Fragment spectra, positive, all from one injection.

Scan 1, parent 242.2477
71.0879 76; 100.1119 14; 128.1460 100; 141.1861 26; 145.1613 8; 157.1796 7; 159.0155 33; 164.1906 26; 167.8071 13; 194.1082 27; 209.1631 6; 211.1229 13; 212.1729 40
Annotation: Ion formula probably C15H32NO+. This scan alone may not settle the call. Some main peaks are unassigned, so the spectrum may be mixed. RT 23.4 min.

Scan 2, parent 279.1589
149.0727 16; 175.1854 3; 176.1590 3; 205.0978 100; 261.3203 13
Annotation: Ion formula C16H23O4+; adduct and structure open. This scan alone may not settle the call. Some main peaks are unassigned, so the spectrum may be mixed. RT 23.3 min.

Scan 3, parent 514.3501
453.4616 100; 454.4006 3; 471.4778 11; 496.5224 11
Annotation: Ion formula probably C24H53NO8P+. This scan alone may not settle the call. Some main peaks are unassigned, so the spectrum may be mixed. RT 23.0 min.

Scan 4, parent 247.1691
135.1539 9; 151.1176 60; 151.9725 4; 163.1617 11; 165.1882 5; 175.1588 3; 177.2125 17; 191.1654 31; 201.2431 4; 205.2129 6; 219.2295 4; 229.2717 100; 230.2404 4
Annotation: Ion formula C16H23O2+; adduct and structure open. This scan alone may not settle the call. Some main peaks are unassigned, so the spectrum may be mixed. RT 22.9 min.

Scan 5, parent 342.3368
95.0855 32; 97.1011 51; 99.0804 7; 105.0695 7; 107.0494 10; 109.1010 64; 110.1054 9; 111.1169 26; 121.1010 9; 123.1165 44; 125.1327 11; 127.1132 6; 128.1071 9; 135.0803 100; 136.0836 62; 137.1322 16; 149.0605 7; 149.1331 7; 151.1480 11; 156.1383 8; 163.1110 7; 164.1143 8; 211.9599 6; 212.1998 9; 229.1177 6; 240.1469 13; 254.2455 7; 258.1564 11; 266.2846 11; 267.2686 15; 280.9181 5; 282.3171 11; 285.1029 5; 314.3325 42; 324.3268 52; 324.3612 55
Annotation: Mass differences fit H2O to 324.3268, C2H4O2 to 282.3171. Likely formula C21H43NO2 ([M+H]+, ion C21H44NO2+). RT 23.1 min.

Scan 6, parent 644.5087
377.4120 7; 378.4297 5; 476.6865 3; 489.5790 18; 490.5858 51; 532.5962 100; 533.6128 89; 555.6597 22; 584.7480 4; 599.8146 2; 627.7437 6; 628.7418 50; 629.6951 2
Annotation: Reads as inorganic or metal-containing ion. This scan alone may not settle the call. RT 23.0 min.

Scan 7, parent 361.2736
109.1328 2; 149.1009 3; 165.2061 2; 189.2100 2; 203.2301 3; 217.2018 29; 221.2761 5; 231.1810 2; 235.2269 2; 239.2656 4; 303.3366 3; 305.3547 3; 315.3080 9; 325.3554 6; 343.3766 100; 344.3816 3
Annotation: Ion formula C23H37O3+; adduct and structure open. This scan alone may not settle the call. Some main peaks are unassigned, so the spectrum may be mixed. RT 23.1 min.

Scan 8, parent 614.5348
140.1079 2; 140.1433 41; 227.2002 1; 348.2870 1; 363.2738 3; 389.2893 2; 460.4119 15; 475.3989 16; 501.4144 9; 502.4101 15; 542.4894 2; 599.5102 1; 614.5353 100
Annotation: Reads as inorganic or metal-containing ion. This scan alone may not settle the call. RT 23.0 min.

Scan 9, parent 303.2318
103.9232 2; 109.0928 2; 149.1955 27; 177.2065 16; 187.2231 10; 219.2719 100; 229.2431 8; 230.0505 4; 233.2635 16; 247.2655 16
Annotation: Ion formula C20H31O2+; adduct and structure open. This scan alone may not settle the call. Some main peaks are unassigned, so the spectrum may be mixed. RT 23.3 min.

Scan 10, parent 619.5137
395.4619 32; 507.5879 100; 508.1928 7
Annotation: Reads as inorganic or metal-containing ion. RT 23.5 min.

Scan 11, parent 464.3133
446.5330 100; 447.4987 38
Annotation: Ion formula C23H47NO6P+; adduct and structure open. This scan alone may not settle the call. Some main peaks are unassigned, so the spectrum may be mixed. RT 23.3 min.

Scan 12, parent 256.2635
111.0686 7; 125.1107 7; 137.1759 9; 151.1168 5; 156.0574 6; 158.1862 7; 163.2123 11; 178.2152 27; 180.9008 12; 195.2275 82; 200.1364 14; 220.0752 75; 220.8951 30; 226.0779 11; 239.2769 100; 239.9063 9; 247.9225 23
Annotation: Ion formula probably C16H34NO+. This scan alone may not settle the call. Some main peaks are unassigned, so the spectrum may be mixed. RT 23.3 min.

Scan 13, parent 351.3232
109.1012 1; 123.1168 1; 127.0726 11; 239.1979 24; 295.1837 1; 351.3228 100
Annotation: Likely formula C19H38N6 ([M+H]+, ion C19H39N6+). RT 23.0 min.
Structure candidates for C19H38N6 [M+H]+, most likely first: CC(C)(C)CC(C)(C)Nc1nc(N)nc(NC(C)(C)CC(C)(C)C)n1 (in silico) 18% | other 82%

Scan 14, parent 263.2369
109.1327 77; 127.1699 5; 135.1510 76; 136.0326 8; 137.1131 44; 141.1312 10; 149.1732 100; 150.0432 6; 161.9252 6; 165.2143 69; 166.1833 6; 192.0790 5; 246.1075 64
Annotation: Ion formula probably C18H31O+. This scan alone may not settle the call. Some main peaks are unassigned, so the spectrum may be mixed. RT 22.9 min.

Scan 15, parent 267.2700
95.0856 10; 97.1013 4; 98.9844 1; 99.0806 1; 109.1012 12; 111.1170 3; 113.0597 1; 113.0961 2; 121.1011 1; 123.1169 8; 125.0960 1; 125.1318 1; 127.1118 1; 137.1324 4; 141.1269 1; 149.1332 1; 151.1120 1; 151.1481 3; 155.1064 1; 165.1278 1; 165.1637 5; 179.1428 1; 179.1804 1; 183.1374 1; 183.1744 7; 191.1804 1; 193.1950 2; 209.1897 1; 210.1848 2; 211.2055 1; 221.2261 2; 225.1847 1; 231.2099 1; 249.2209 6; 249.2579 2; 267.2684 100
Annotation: Likely formula C18H34O ([M+H]+, ion C18H35O+). RT 23.0 min.

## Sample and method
Organism: Homo sapiens
Mass spectrometer: LTQ Orbitrap Velos
Material: primary human airway epithelial cells
Method: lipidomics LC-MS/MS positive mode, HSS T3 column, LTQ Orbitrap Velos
Time: 24 h
Treatment: mock infection
Dataset: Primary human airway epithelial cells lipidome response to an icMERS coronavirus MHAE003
